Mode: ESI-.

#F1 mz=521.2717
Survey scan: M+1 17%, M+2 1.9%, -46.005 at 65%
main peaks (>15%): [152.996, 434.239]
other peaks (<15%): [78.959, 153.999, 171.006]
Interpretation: Composition C24H43NO9P-; not identified further. What was isolated is the M+1 isotope of that ion. Estimated probability 0.98. It comes off at 133 s. Collision energy 30.

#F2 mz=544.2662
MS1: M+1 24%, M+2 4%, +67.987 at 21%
main peaks (>15%): [279.233 [C18H31O2-]]
other peaks (<15%): [476.278]
Interpretation: Likely the lipid LPE 18:2 (C23H44NO7P, [M-H+HCOONa]-). This ion alone may not settle the call. Estimated probability 0.76. It comes off at 133 s. Collision energy 30.

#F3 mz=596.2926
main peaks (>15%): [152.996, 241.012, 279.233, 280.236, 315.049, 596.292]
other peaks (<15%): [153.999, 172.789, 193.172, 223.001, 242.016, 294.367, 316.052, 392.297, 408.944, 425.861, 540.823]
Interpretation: Composition C27H48O12P-; not identified further. Class: Glycerophospholipids. What was isolated is the M+1 isotope of that ion. Estimated probability 0.97. It comes off at 134 s. Collision energy 30.

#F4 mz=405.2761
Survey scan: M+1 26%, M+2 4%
main peaks (>15%): [127.051 [C5H7N2O2-], 145.062 [C5H9N2O3-], 343.275 [C22H35N2O- (CH2O3 lost)], 405.276 [C23H37N2O4- (precursor)]]
other peaks (<15%): [125.072 [C6H9N2O-], 128.035 [C5H6NO3-], 153.113]
Interpretation: Likely the lipid FA 18:3 amide of glutamine (C23H38N2O4, [M-H]-). Estimated probability 0.72. It comes off at 134 s. Collision energy 30.

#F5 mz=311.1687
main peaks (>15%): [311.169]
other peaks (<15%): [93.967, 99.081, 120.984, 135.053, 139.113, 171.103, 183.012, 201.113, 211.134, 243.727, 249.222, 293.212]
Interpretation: Best ion formula, uncertain: C17H27O3S-. A better scan would help confirm this. The spectrum may be mixed. It comes off at 134 s. Collision energy 30.

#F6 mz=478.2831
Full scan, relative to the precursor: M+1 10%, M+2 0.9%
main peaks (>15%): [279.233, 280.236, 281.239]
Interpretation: Likely the lipid LPE 18:2 (C23H44NO7P, [M-H]-). What was isolated is the M+2 isotope of that ion. Estimated probability 0.82. It comes off at 135 s. Collision energy 30.

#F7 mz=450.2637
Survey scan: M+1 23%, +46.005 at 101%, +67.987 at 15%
main peaks (>15%): [253.217 [C16H29O2-]]
other peaks (<15%): [196.038 [C5H11NO5P-]]
Interpretation: A weak lead: LPE 16:1, C21H42NO7P, [M-H]-. Estimated probability 0.64. It comes off at 135 s. Collision energy 30.

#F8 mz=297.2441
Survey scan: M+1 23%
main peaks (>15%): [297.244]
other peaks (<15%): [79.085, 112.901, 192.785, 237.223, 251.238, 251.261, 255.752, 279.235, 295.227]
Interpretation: Composition C18H33O3-; not identified further. A better scan would help confirm this. It comes off at 135 s. Collision energy 30.

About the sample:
Species: Helicoverpa armigera
Acquired on: Thermo Fusion Tribrid Orbitrap
Study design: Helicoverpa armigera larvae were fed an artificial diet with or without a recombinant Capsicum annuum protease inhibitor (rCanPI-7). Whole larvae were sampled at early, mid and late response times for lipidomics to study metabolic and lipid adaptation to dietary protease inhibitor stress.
This injection: medium: artificial diet; time: mid response (12-24 h); material: whole larvae; treatment: artificial diet (control); method: negative mode
Dataset: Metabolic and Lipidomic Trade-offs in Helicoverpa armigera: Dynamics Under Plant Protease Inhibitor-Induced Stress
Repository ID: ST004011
